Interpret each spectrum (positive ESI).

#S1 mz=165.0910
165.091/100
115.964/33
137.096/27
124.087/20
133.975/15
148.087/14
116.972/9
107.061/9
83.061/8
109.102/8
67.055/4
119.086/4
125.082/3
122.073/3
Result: Tentative composition C10H13O2+. Retention time: 506 s.

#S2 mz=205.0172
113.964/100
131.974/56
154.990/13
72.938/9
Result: Likely inorganic or metal-containing ion. Retention time: 461 s.

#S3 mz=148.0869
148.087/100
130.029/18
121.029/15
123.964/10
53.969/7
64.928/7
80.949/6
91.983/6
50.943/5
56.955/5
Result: Tentative composition C8H10N3+. This scan alone may not settle the call. Retention time: 489 s.

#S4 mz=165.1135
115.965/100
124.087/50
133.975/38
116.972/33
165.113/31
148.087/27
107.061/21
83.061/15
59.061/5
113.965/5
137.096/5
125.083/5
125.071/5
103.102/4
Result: Tentative composition C8H13N4+. Much of the strong signal is not assigned to this ion. Retention time: 504 s.

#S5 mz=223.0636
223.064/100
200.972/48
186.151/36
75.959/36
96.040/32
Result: Likely inorganic or metal-containing ion. This scan alone may not settle the call. Retention time: 493 s.

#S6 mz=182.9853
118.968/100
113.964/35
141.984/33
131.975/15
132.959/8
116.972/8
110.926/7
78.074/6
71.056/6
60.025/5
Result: Likely inorganic or metal-containing ion. Retention time: 452 s.

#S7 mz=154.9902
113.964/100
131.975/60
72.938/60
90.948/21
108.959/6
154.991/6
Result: Likely inorganic or metal-containing ion. Retention time: 462 s.

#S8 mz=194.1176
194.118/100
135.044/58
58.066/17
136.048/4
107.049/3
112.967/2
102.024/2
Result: [M]+ of C11H16NO2; best candidate, uncertain: (4-carboxyphenyl)methyl-trimethylazanium, C[N+](C)(C)Cc1ccc(C(=O)O)cc1. Retention time: 475 s.
Peak assignments: 194.118 precursor | 135.044 C8H7O2+ | 107.049 C7H7O+ | 58.066 C3H8N+
Possible structures for C11H16NO2 [M]+ (probability): 57% (4-carboxyphenyl)methyl-trimethylazanium, C[N+](C)(C)Cc1ccc(C(=O)O)cc1 | 6% (3-carboxyphenyl)methyl-trimethylazanium, C[N+](C)(C)Cc1cccc(C(=O)O)c1 | 37% not listed

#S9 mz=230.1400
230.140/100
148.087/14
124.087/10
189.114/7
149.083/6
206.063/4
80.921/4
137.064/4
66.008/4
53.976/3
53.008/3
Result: Tentative composition C12H16N5+. Retention time: 495 s.
Peak assignments: 230.140 precursor | 189.114 C10H13N4+ | 149.083 C7H9N4+ | 148.087 C8H10N3+ | 124.087 C6H10N3+

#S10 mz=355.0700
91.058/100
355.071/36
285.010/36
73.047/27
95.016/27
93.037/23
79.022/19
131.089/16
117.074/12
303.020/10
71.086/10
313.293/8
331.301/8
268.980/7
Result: Likely siloxane background ion. This scan alone may not settle the call. Retention time: 493 s.

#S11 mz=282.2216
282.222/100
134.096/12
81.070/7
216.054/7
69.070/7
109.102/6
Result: Likely formula C20H27N ([M+H]+, ion C20H28N+). Retention time: 486 s.
Peak assignments: 282.222 precursor | 134.096 C9H12N+ | 109.102 C8H13+ | 81.070 C6H9+ | 69.070 C5H9+
Possible structures for C20H27N [M+H]+ (probability): 37% DBDPA, CC(C)(C)c1ccc(Nc2ccc(C(C)(C)C)cc2)cc1 | 14% CC(C=CC=C(C)C=CC1=C(C)CCCC1(C)C)=CC#N | 3% 2,3,4,5-tetramethyl-6-(2,3,4,5,6-pentamethylphenyl)pyridine, Cc1nc(-c2c(C)c(C)c(C)c(C)c2C)c(C)c(C)c1C | 46% not listed

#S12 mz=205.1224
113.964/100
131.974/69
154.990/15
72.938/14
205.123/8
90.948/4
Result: Likely inorganic or metal-containing ion. Retention time: 491 s.

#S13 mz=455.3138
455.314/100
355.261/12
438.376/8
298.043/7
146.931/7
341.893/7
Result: Tentative composition C27H44NaO4+. This scan alone may not settle the call. Retention time: 434 s.

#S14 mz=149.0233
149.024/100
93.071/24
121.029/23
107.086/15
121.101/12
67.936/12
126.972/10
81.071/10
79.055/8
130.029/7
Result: Tentative composition C8H5O3+. Retention time: 470 s.

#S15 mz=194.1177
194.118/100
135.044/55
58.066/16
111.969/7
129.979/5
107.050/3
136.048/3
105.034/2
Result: [M]+ of C11H16NO2; best candidate, uncertain: (4-carboxyphenyl)methyl-trimethylazanium, C[N+](C)(C)Cc1ccc(C(=O)O)cc1. Retention time: 444 s.
Peak assignments: 194.118 precursor | 135.044 C8H7O2+ | 107.050 C7H7O+ | 58.066 C3H8N+
Possible structures for C11H16NO2 [M]+ (probability): 58% (4-carboxyphenyl)methyl-trimethylazanium, C[N+](C)(C)Cc1ccc(C(=O)O)cc1 | 6% (3-carboxyphenyl)methyl-trimethylazanium, C[N+](C)(C)Cc1cccc(C(=O)O)c1 | 36% not listed

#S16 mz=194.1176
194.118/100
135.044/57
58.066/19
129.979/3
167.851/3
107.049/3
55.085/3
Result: [M]+ of C11H16NO2; best candidate, uncertain: (4-carboxyphenyl)methyl-trimethylazanium, C[N+](C)(C)Cc1ccc(C(=O)O)cc1. Retention time: 506 s.
Peak assignments: 194.118 precursor | 135.044 C8H7O2+ | 107.049 C7H7O+ | 58.066 C3H8N+
Possible structures for C11H16NO2 [M]+ (probability): 58% (4-carboxyphenyl)methyl-trimethylazanium, C[N+](C)(C)Cc1ccc(C(=O)O)cc1 | 6% (3-carboxyphenyl)methyl-trimethylazanium, C[N+](C)(C)Cc1cccc(C(=O)O)c1 | 36% not listed

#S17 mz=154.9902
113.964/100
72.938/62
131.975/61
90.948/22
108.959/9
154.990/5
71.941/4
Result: Likely inorganic or metal-containing ion. Retention time: 494 s.

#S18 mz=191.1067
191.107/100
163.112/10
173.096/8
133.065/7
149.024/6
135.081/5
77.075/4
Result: Likely formula C12H14O2 ([M+H]+, ion C12H15O2+). Retention time: 440 s.
Peak assignments: 191.107 precursor | 173.096 C12H13O+ | 163.112 C11H15O+ | 135.081 C9H11O+ | 133.065 C9H9O+

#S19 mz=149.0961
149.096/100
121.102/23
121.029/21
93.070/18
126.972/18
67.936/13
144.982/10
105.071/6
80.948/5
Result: Composition C10H13O+; not identified further. Retention time: 438 s.

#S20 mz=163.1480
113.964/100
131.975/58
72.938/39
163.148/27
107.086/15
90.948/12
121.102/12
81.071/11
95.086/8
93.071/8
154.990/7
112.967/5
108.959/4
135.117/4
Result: Composition C12H19+; not identified further. This scan alone may not settle the call. Much of the strong signal is not assigned to this ion. Retention time: 467 s.

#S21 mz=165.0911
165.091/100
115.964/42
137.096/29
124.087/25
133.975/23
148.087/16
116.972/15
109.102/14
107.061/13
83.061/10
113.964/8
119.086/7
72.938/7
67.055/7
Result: Tentative composition C10H13O2+. Retention time: 456 s.

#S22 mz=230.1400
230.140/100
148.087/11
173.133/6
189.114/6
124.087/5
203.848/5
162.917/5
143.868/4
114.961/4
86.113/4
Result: Tentative composition C12H16N5+. This scan alone may not settle the call. Retention time: 464 s.

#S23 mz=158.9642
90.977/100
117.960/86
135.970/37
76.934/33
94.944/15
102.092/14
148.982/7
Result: Likely inorganic or metal-containing ion. Retention time: 485 s.

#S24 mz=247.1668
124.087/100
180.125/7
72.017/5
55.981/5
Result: Tentative composition C12H19N6+. Another ion of the same compound would help confirm this. Retention time: 440 s.
Peak assignments: 180.125 C8H14N5+ | 124.087 C6H10N3+

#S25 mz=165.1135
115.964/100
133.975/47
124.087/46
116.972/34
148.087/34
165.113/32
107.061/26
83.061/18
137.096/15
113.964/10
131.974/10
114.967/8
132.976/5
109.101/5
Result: Tentative composition C8H13N4+. Retention time: 473 s.

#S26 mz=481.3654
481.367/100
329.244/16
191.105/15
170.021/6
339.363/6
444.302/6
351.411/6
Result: Tentative composition C30H50NaO3+. This scan alone may not settle the call. Retention time: 461 s.

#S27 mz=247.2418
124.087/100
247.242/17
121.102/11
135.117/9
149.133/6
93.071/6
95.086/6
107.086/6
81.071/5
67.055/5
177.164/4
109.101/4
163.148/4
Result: Composition C18H31+; not identified further. Much of the strong signal is not assigned to this ion. Retention time: 502 s.

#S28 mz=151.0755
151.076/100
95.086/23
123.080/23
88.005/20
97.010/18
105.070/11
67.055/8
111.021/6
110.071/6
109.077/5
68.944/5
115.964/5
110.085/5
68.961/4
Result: Composition C9H11O2+; not identified further. Retention time: 489 s.

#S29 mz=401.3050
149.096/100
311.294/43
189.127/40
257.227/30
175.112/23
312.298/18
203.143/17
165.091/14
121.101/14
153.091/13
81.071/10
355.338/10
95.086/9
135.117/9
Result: Likely formula C26H40O3 ([M+H]+, ion C26H41O3+). Retention time: 458 s.
Peak assignments: 257.227 C19H29+ | 203.143 C14H19O+ | 189.127 C13H17O+ | 175.112 C12H15O+ | 165.091 C10H13O2+ | 153.091 C9H13O2+ | 149.096 C10H13O+ | 135.117 C10H15+ | 121.101 C9H13+ | 95.086 C7H11+ | 81.071 C6H9+

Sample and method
Source: Rattus norvegicus
Acquired on: Q Exactive
Study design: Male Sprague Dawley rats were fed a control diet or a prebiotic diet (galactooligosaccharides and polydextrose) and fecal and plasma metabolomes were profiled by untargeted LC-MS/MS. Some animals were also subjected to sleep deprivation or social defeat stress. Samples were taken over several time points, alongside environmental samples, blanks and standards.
Sleep: ad libitum
Time: time point 4
Latitude and longitude as deposited: 42.06 N, 87.67 W
Strain: Sprague Dawley
Treatment: control diet
Material: feces
Method: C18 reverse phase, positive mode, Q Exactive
Extract: methanol-water methanol-water (1:1)
Data set: ONR Primary - Stool and Plasma
Tags: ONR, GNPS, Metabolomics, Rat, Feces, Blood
